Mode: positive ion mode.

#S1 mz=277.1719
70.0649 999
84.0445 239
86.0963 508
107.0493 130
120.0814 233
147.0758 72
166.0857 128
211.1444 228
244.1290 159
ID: By mass alone: 120.0814 C8H10N+, 86.0963 C5H12N+, 70.0649 C4H8N+. Tentative formulas, best first: C19H21N2+ 0.27. Retention 304 s.

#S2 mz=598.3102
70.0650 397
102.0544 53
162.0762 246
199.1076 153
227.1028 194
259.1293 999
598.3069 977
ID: By mass alone: 102.0544 C4H8NO2+, 70.0650 C4H8N+. Retention 311 s.

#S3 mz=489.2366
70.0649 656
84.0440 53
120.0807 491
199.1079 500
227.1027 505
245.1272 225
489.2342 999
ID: By mass alone: 120.0807 C8H10N+, 84.0440 C4H6NO+, 70.0649 C4H8N+. Tentative formulas, best first: C24H33N4O7+ 0.17. Retention 333 s.

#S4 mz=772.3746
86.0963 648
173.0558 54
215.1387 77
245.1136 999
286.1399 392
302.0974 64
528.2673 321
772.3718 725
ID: By mass alone: 173.0558 C6H9N2O4+, 86.0963 C5H12N+. Retention 363 s.

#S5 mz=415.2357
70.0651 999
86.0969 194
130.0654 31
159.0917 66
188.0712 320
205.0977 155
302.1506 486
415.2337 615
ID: Assigned ions: 302.1506 C16H20N3O3+, 188.0712 C11H10NO2+, 86.0969 C5H12N+, 70.0651 C4H8N+. [M+H]+ of C22H30N4O4; a weak lead is CCC(C)C(N)C(=O)N1CCCC1C(=O)NC(Cc1c[nH]c2ccccc12)C(=O)O or something close to it. Retention 399 s.
Chance of each structure for C22H30N4O4 [M+H]+: 17% CC(C)CC(N)C(=O)N1CCCC1C(=O)NC(Cc1c[nH]c2ccccc12)C(=O)O; 6% CCC(C)C(N)C(=O)N1CCCC1C(=O)NC(Cc1c[nH]c2ccccc12)C(=O)O; 77% not listed

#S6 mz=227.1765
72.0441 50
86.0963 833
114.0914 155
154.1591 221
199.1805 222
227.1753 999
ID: Mass differences fit CO to 199.1805. Peaks explained: 199.1805 C11H23N2O+, 154.1591 C10H20N+, 86.0963 C5H12N+. [M+H]+ of C12H22N2O2; a weak lead is Cyclo(L-leucyl-leucyl), CC(C)CC1NC(=O)C(CC(C)C)NC1=O or something close to it. Retention 403 s.
Chance of each structure for C12H22N2O2 [M+H]+: 32% Cyclo(L-leucyl-leucyl), CC(C)CC1NC(=O)C(CC(C)C)NC1=O; 4% Cyclo-(Leu-Ile), CCC(C)C1N=C(O)C(CC(C)C)N=C1O; 64% not listed

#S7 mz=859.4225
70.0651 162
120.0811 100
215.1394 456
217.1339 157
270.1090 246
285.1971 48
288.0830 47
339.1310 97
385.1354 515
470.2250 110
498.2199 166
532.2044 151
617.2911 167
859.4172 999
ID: By mass alone: 120.0811 C8H10N+, 70.0651 C4H8N+. Retention 417 s.

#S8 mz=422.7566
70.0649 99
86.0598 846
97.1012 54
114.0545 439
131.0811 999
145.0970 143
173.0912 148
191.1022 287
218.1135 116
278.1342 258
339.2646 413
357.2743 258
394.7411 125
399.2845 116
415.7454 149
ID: By mass alone: 173.0912 C7H13N2O3+, 145.0970 C6H13N2O2+, 131.0811 C5H11N2O2+, 114.0545 C5H8NO2+, 97.1012 C7H13+, 86.0598 C4H8NO+, 70.0649 C4H8N+. Retention 626 s.

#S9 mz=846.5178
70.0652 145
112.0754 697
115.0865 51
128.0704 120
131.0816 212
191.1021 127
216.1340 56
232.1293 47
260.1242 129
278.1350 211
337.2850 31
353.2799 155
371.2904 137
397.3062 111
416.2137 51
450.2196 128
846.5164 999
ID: By mass alone: 131.0816 C5H11N2O2+, 115.0865 C5H11N2O+, 70.0652 C4H8N+. Retention 652 s.

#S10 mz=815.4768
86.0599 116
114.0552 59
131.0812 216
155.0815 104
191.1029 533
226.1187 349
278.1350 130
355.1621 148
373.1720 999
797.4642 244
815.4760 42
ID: Mass differences fit H2O to 797.4642. By mass alone: 155.0815 C7H11N2O2+, 131.0812 C5H11N2O2+, 114.0552 C5H8NO2+, 86.0599 C4H8NO+. Retention 656 s.

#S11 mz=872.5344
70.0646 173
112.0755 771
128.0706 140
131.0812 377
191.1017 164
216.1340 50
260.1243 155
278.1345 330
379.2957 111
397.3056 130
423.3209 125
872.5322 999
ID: By mass alone: 131.0812 C5H11N2O2+, 128.0706 C6H10NO2+, 70.0646 C4H8N+. Retention 684 s.

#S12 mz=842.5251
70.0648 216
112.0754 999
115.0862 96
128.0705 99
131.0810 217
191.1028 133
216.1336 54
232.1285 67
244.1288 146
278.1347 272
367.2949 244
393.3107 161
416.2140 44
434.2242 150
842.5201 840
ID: By mass alone: 131.0810 C5H11N2O2+, 128.0705 C6H10NO2+, 115.0862 C5H11N2O+, 70.0648 C4H8N+. Retention 688 s.

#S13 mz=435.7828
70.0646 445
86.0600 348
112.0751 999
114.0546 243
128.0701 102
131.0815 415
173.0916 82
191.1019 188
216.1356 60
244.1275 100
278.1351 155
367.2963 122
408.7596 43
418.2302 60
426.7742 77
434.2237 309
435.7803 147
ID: By mass alone: 173.0916 C7H13N2O3+, 131.0815 C5H11N2O2+, 114.0546 C5H8NO2+, 86.0600 C4H8NO+, 70.0646 C4H8N+. Retention 704 s.

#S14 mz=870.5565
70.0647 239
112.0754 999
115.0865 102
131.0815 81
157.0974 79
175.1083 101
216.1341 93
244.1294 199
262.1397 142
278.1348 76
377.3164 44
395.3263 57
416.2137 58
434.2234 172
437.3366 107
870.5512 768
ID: By mass alone: 157.0974 C7H13N2O2+, 131.0815 C5H11N2O2+, 115.0865 C5H11N2O+, 70.0647 C4H8N+. Retention 706 s.

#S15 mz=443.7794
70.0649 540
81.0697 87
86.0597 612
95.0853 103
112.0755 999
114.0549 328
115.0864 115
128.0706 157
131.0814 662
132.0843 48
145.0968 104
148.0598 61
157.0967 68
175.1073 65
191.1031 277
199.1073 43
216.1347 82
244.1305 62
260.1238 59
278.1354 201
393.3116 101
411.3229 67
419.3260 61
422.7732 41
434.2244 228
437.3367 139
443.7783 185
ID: By mass alone: 145.0968 C6H13N2O2+, 131.0814 C5H11N2O2+, 128.0706 C6H10NO2+, 115.0864 C5H11N2O+, 114.0549 C5H8NO2+, 95.0853 C7H11+, 86.0597 C4H8NO+, 70.0649 C4H8N+. Retention 709 s.

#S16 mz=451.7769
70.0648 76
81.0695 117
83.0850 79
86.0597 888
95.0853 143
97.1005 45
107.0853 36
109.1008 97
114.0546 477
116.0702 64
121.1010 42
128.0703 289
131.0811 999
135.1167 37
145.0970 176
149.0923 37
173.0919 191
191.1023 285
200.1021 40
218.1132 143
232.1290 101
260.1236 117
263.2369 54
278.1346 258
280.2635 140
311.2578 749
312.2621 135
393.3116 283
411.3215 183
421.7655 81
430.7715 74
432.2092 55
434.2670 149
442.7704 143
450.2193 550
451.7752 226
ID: By mass alone: 173.0919 C7H13N2O3+, 145.0970 C6H13N2O2+, 131.0811 C5H11N2O2+, 114.0546 C5H8NO2+, 109.1008 C8H13+, 95.0853 C7H11+, 86.0597 C4H8NO+, 81.0695 C6H9+. Retention 719 s.

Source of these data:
Sample origin: Vibrio
MS platform: impact II
Medium: agar
Strain: Cn52-H1
Extract: Wet
Title: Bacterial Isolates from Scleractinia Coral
